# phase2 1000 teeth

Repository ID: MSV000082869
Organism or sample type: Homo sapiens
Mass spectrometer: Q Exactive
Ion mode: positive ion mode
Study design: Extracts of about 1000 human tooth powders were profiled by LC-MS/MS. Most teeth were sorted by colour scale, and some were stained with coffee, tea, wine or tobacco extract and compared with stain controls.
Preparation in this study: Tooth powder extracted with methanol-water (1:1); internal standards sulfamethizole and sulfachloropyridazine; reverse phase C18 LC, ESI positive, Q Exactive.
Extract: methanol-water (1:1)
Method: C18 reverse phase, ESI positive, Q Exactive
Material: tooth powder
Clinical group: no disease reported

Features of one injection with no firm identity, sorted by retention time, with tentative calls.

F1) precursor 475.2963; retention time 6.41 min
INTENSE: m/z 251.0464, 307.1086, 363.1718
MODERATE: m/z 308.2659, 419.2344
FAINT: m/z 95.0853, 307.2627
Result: Neutral losses: C4H8 to 419.2344. Tentatively bis(2,4-ditert-butylphenyl) hydrogen phosphate, CC(C)(C)c1ccc(OP(=O)(O)Oc2ccc(C(C)(C)C)cc2C(C)(C)C)c(C(C)(C)C)c1 (C28H43O4P, [M+H]+). Class: Organic phosphoric acids and derivatives. Confidence 0.51.
Candidates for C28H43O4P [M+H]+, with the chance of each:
  0.51 bis(2,4-ditert-butylphenyl) hydrogen phosphate, CC(C)(C)c1ccc(OP(=O)(O)Oc2ccc(C(C)(C)C)cc2C(C)(C)C)c(C(C)(C)C)c1
  0.49 not listed

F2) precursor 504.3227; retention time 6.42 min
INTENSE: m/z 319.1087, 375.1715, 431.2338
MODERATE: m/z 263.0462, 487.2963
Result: Neutral losses: NH3 to 487.2963. Tentatively CC(C)(C)c1cc2c(c(C(C)(C)C)c1)OP(=O)(O)Oc1c(cc(C(C)(C)C)cc1C(C)(C)C)C2 (C29H43O4P, [M+NH4]+). Confidence 0.63.
Candidates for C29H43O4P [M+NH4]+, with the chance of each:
  0.63 CC(C)(C)c1cc2c(c(C(C)(C)C)c1)OP(=O)(O)Oc1c(cc(C(C)(C)C)cc1C(C)(C)C)C2
  0.37 not listed

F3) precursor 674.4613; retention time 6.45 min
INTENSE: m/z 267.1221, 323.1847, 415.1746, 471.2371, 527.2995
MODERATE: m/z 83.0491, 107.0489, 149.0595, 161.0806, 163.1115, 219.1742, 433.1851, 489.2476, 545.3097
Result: [M+NH4]+ of C39H60O8, probably CC(C)(C)c1cc(CCC(=O)OCC(CO)(CO)COC(=O)CCc2cc(C(C)(C)C)c(O)c(C(C)(C)C)c2)cc(C(C)(C)C)c1O. Class: Benzene and substituted derivatives. Confidence 0.77.
Candidates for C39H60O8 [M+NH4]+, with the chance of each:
  0.77 CC(C)(C)c1cc(CCC(=O)OCC(CO)(CO)COC(=O)CCc2cc(C(C)(C)C)c(O)c(C(C)(C)C)c2)cc(C(C)(C)C)c1O
  0.23 not listed

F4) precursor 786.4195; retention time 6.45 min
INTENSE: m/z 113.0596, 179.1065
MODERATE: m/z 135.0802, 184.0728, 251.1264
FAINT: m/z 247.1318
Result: Fragments with one fitting formula: 135.0802 C9H11O+, 113.0596 C6H9O2+. No confident formula. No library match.

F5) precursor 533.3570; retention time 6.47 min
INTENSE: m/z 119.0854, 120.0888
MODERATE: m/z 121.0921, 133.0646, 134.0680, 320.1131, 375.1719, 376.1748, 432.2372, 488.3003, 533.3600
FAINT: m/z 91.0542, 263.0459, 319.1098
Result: Fragments with one fitting formula: 119.0854 C9H11+. Ranked ion formulas (unconfirmed): C30H49N2O6+ (81% of fragment height). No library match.

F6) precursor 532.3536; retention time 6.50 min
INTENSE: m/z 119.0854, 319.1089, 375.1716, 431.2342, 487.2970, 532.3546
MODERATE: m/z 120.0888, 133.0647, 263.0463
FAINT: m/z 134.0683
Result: Neutral losses: C2H7N to 487.2970. Fragments with one fitting formula: 119.0854 C9H11+. No confident formula. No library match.

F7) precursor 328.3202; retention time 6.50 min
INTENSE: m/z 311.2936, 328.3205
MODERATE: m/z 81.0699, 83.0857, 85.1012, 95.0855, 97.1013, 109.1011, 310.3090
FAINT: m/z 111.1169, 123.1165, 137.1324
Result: Neutral losses: NH3 to 311.2936, H2O to 310.3090. [M+H]+ of C20H41NO2; probably NAE 18:0, CCCCCCCCCCCCCCCCCC(=O)NCCO or a near isomer. Class: Organonitrogen compounds. Confidence 0.82.
Candidates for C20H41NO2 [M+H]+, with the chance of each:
  0.82 NAE 18:0, CCCCCCCCCCCCCCCCCC(=O)NCCO
  0.18 not listed

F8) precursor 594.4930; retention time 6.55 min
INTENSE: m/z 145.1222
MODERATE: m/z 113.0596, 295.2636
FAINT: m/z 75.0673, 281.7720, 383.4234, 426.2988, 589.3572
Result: Best ion formula, uncertain: C32H68NO8+. Confidence 0.51.

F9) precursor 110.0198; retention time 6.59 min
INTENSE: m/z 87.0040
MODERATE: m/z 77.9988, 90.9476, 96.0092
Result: Likely magnesium adduct ion: MgC2H4N3O+. Confidence 0.92.

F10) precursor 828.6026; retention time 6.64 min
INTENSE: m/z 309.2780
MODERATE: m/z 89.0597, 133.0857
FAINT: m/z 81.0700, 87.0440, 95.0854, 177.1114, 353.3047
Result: [M+NH4]+ of C42H82O14; a weak lead is CCCCCCCCC=CCCCCCCCC(=O)OCCOCCOCCOCCOCCOCCOCCOCCOCCOCCOCCOCCO or something close to it. Confidence 0.68.
Candidates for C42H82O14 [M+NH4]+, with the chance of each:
  0.68 CCCCCCCCC=CCCCCCCCC(=O)OCCOCCOCCOCCOCCOCCOCCOCCOCCOCCOCCOCCO
  0.32 not listed

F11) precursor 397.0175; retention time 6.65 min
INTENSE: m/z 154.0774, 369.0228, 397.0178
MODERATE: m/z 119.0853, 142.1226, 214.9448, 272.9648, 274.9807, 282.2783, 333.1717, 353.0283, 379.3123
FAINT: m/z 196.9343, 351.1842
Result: Neutral losses: CO to 369.0228. Fragments with one fitting formula: 142.1226 C8H16NO+, 119.0853 C9H11+. No confident formula. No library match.

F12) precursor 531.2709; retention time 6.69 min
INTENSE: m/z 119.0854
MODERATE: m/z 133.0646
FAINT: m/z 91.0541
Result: Ion C31H40NaO6+, likely [M+Na]+ of C31H40O6; structure open. Class: Benzene and substituted derivatives. This ion alone may not settle the call. Confidence 0.83.

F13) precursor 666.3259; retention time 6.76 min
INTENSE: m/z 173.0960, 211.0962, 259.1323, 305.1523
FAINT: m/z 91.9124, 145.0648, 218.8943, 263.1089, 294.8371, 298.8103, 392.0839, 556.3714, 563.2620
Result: Ranked ion formulas (unconfirmed): C37H48NO10+ (75% of fragment height). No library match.

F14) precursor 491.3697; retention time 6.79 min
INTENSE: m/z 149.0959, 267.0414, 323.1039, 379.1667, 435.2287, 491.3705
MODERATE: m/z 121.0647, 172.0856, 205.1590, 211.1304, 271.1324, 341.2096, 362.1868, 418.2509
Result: Best ion formula, uncertain: C28H52NaO5+. A better scan would help confirm this.

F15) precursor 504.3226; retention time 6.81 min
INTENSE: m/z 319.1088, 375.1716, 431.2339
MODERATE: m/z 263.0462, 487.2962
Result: Neutral losses: NH3 to 487.2962. Tentatively CC(C)(C)c1cc2c(c(C(C)(C)C)c1)OP(=O)(O)Oc1c(cc(C(C)(C)C)cc1C(C)(C)C)C2 (C29H43O4P, [M+NH4]+). Confidence 0.63.
Candidates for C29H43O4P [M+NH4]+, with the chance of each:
  0.63 CC(C)(C)c1cc2c(c(C(C)(C)C)c1)OP(=O)(O)Oc1c(cc(C(C)(C)C)cc1C(C)(C)C)C2
  0.37 not listed

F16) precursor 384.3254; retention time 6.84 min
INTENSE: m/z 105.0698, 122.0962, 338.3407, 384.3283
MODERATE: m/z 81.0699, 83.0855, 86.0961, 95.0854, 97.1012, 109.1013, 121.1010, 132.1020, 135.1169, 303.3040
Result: Fragments with one fitting formula: 122.0962 C8H12N+, 109.1013 C8H13+, 105.0698 C8H9+, 95.0854 C7H11+, 83.0855 C6H11+. No confident formula. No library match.

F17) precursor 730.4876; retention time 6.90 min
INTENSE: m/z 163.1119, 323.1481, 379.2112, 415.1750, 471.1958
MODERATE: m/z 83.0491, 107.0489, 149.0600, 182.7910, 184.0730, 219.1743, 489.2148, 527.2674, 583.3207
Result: Ion C42H68NO9+, likely [M+NH4]+ of C42H64O9; structure open. Class: Benzene and substituted derivatives. Confidence 0.89.
Candidates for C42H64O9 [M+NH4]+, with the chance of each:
  0.12 CCC(=O)OCC(CO)(COC(=O)CCc1cc(C(C)(C)C)c(O)c(C(C)(C)C)c1)COC(=O)CCc1cc(C(C)(C)C)c(O)c(C(C)(C)C)c1 (in silico)
  0.08 CC(C)(C)c1cc(CCC(=O)OCC(CO)(COCC2CO2)COC(=O)CCc2cc(C(C)(C)C)c(O)c(C(C)(C)C)c2)cc(C(C)(C)C)c1O (in silico)
  0.80 not listed

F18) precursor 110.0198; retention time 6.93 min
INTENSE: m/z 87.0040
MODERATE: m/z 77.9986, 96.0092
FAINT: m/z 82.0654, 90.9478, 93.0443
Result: Likely magnesium adduct ion: MgC2H4N3O+. A better scan would help confirm this. Confidence 0.90.

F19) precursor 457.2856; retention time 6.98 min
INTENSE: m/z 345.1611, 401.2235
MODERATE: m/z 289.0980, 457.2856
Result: Neutral losses: C4H8 to 401.2235. Ion C28H42O3P+, likely [M+H]+ of C28H41O3P; structure open. Confidence 0.71.
Candidates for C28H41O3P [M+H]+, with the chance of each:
  0.27 CC(C)(C)c1cc(C(C)(C)C)c2op(O)oc3c(C(C)(C)C)cc(C(C)(C)C)cc3c2c1
  0.73 not listed

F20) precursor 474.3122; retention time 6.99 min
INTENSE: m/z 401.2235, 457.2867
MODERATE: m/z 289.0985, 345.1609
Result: Neutral losses: NH3 to 457.2867. Best ion formula, uncertain: C28H45NO3P+. A better scan would help confirm this. Confidence 0.69.

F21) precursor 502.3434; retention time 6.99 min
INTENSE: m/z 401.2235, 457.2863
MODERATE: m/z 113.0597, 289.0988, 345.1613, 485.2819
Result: Neutral losses: C2H7N to 457.2863. Fragments with one fitting formula: 113.0597 C6H9O2+. Ranked ion formulas (unconfirmed): C30H49NO3P+ (79% of fragment height). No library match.

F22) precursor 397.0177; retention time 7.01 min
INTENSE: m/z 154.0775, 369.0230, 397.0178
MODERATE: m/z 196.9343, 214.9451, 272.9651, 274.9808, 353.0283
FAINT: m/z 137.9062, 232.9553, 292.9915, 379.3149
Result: Neutral losses: CO to 369.0230, CO2 to 353.0283. Ranked ion formulas (unconfirmed): C19H14BrN2O3+ (91% of fragment height). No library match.

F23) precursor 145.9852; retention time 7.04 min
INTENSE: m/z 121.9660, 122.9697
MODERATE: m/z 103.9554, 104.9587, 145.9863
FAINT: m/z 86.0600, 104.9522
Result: Likely inorganic or metal-containing ion. Confidence 0.80.

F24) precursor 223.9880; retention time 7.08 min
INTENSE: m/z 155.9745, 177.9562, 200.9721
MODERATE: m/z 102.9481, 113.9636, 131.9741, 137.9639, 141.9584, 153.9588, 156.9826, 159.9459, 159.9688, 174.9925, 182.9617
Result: Likely inorganic or metal-containing ion. Confidence 0.80.

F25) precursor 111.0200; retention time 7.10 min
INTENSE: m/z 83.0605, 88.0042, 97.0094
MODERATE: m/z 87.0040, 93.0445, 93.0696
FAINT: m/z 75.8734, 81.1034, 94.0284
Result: Best ion formula, uncertain: C2H8O3P+. A better scan would help confirm this.

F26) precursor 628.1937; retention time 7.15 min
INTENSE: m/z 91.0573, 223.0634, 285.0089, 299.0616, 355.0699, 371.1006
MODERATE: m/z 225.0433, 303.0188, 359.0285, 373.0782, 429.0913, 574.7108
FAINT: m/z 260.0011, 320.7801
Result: Likely siloxane background ion. Confidence 0.95.

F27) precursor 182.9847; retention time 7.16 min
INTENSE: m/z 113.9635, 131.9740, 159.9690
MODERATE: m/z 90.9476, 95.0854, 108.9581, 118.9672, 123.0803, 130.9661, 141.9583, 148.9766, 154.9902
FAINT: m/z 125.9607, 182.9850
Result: Likely iron adduct ion: FeC5H7N2O2+. A better scan would help confirm this. Confidence 0.89.

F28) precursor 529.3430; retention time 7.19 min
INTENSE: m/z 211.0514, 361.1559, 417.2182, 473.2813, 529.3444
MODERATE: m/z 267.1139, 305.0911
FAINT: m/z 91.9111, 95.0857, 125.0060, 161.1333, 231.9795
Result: Neutral losses: C4H8 to 473.2813. Best ion formula, uncertain: C32H50O4P+. Confidence 0.52.

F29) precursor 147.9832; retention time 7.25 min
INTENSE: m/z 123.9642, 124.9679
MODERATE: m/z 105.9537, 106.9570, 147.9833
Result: Likely inorganic or metal-containing ion. Confidence 0.80.
